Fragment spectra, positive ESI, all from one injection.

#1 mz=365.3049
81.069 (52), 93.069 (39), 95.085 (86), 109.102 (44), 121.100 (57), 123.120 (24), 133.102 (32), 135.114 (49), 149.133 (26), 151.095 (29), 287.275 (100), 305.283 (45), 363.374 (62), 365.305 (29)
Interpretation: The ion is C23H41O3+. A better scan would help confirm this. RT = 432 s

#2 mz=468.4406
81.072 (1), 85.063 (2), 102.093 (2), 123.114 (1), 299.255 (1), 311.295 (19, C20H39O2+ (C9H19NO lost)), 312.295 (4), 328.318 (5), 329.320 (1), 368.352 (32, C23H46NO2+ (C6H12O lost)), 369.353 (11), 370.356 (2), 465.330 (1), 468.442 (100, C29H58NO3+ precursor)
Interpretation: Tentative composition C29H58NO3+. The call may need more than this one scan. RT = 432 s

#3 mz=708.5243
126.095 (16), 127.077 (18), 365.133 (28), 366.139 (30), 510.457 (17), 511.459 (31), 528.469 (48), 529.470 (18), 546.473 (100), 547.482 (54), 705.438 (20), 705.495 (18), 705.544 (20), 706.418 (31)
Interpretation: Losses from the precursor: C6H10O5 to 546.473. RT = 446 s

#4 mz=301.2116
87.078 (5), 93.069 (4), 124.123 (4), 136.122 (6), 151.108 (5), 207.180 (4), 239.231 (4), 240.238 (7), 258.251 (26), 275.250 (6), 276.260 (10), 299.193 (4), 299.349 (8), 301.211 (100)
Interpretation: By mass alone: 151.108 C5H15N2O3+. RT = 453 s

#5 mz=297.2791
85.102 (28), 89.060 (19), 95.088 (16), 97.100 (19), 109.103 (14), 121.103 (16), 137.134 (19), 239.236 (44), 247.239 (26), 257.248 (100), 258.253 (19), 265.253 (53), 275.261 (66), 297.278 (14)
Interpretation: Tentative composition C19H37O2+. RT = 453 s

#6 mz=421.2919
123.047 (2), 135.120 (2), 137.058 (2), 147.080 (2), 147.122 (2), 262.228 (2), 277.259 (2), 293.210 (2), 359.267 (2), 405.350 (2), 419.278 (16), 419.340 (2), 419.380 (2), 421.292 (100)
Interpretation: Tentative composition C23H42NaO5+. This ion alone may not settle the call. RT = 459 s

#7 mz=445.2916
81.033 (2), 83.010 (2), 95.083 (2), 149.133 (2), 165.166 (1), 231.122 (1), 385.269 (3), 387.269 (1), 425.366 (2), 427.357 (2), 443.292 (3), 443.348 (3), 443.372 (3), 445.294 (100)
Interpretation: Tentative composition C25H42NaO5+. This ion alone may not settle the call. RT = 468 s

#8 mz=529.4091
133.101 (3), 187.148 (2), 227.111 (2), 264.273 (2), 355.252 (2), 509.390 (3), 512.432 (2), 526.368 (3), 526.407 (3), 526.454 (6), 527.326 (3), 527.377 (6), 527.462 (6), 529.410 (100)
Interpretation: By mass alone: 133.101 C10H13+. RT = 473 s

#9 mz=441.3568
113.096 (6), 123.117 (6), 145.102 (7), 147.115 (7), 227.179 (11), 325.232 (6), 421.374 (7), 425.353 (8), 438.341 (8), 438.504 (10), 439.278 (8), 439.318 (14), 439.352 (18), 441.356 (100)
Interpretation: By mass alone: 145.102 C11H13+, 123.117 C9H15+. RT = 477 s

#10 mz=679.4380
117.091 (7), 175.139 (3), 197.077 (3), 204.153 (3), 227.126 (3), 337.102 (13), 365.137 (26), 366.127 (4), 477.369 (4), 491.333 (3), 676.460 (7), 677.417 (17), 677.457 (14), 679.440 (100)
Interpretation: By mass alone: 117.091 C6H13O2+. RT = 480 s

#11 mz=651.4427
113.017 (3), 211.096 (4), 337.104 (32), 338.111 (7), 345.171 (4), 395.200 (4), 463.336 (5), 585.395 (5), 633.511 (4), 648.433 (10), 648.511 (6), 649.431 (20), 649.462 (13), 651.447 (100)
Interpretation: Unknown. RT = 484 s

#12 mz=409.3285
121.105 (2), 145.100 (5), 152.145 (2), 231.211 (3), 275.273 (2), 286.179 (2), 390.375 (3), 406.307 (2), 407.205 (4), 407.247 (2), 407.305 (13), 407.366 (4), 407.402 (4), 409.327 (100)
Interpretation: Unknown. RT = 487 s

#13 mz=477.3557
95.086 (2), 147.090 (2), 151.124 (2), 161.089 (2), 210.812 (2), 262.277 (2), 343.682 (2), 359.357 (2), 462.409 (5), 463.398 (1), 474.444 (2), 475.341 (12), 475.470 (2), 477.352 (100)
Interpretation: By mass alone: 95.086 C7H11+. RT = 492 s

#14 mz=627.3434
125.059 (14), 153.053 (7), 233.018 (8), 335.068 (9, C16H16O6P+), 365.109 (8), 403.090 (17), 403.209 (11), 459.155 (20), 460.160 (7), 515.220 (67, C28H36O7P+ (C8H16 lost)), 516.222 (18), 571.281 (66, C32H44O7P+ (C4H8 lost)), 572.286 (19), 627.345 (100, C36H52O7P+ precursor)
Interpretation: Likely formula C36H51O7P ([M+H]+, ion C36H52O7P+). RT = 496 s

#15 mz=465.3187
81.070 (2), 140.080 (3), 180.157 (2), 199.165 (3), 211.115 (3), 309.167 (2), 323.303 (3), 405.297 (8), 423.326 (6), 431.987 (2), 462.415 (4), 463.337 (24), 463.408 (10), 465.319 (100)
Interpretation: Losses from the precursor: C2H4O2 to 405.297. By mass alone: 81.070 C6H9+. RT = 505 s

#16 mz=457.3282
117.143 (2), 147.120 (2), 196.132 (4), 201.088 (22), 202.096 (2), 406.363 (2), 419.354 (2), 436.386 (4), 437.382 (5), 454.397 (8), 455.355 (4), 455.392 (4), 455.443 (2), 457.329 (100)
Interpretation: No confident match or formula. RT = 510 s

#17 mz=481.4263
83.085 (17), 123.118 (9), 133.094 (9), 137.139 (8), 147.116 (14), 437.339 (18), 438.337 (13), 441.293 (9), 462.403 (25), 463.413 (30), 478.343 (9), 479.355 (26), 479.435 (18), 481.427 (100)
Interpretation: By mass alone: 123.118 C9H15+, 83.085 C6H11+. RT = 514 s

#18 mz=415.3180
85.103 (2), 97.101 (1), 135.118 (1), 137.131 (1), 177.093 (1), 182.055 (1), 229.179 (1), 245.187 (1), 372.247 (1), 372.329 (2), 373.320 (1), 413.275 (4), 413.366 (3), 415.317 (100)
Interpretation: Unknown. RT = 523 s

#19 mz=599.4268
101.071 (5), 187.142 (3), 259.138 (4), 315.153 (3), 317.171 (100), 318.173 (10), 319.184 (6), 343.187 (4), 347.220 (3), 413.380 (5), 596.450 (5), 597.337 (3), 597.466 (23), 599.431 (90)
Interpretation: Tentative composition C35H60NaO6+. A better scan would help confirm this. RT = 527 s

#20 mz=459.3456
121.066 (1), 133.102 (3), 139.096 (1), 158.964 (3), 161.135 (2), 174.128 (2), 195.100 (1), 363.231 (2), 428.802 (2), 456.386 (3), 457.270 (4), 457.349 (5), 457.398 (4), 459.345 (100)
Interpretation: By mass alone: 174.128 C12H16N+, 133.102 C10H13+. RT = 529 s

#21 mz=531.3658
94.042 (1, C6H6O+•), 151.039 (1, C8H7O3+), 205.083 (1, C10H14NaO3+), 249.145 (1), 277.177 (1, C15H26NaO3+), 375.237 (1), 375.289 (1, C24H39O3+ (C6H13NaO3 lost)), 377.313 (1), 389.302 (1, C23H42NaO3+ (C7H10O3 lost)), 417.299 (3, C24H42NaO4+ (C6H10O2 lost)), 418.306 (1), 528.421 (1), 529.386 (3), 531.366 (100, C30H52NaO6+ precursor)
Interpretation: Tentative composition C30H52NaO6+. RT = 533 s

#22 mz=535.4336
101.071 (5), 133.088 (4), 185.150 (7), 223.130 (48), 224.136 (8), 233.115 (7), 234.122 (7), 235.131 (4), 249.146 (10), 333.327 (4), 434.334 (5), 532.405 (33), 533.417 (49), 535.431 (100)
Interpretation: By mass alone: 101.071 C4H9N2O+. RT = 539 s

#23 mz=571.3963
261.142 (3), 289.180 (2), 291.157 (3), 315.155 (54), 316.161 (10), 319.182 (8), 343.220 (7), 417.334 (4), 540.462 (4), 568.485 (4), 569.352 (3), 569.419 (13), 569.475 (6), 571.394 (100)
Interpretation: Tentative composition C33H56NaO6+. RT = 540 s

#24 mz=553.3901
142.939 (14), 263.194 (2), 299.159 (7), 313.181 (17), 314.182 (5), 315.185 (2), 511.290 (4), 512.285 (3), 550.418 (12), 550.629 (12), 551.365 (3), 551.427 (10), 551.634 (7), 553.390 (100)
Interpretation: Unassigned. RT = 547 s

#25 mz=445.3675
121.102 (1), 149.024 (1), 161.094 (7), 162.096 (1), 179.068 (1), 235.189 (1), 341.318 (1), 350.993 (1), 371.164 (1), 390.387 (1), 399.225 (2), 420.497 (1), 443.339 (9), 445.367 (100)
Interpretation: Tentative composition C29H49O3+. RT = 555 s

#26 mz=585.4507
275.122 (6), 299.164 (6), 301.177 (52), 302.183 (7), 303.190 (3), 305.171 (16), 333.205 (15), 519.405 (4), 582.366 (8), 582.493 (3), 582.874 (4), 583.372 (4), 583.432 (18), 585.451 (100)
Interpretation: Tentative composition C37H61O5+. RT = 561 s

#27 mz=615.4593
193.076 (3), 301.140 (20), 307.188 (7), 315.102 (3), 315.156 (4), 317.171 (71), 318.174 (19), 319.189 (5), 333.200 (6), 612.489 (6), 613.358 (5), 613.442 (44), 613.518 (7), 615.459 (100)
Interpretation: Tentative composition C36H64NaO6+. RT = 566 s

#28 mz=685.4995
399.211 (3), 401.230 (100, C22H34NaO5+), 402.233 (22), 403.237 (4), 683.488 (8), 685.500 (83, C40H70NaO7+ precursor)
Interpretation: Tentative composition C40H70NaO7+. RT = 572 s

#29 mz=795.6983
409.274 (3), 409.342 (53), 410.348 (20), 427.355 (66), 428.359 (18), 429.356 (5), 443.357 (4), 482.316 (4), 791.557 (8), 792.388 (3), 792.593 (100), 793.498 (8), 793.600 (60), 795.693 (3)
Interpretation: The ion is C54H92NaO2+. Some main peaks are unassigned, so the spectrum may be mixed. RT = 576 s

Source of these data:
Organism: Homo sapiens
Mass spectrometer: maXis
Study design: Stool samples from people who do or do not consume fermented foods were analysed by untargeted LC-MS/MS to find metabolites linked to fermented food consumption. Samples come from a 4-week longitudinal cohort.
Sample: material: feces
Dataset: Danone fermentation study
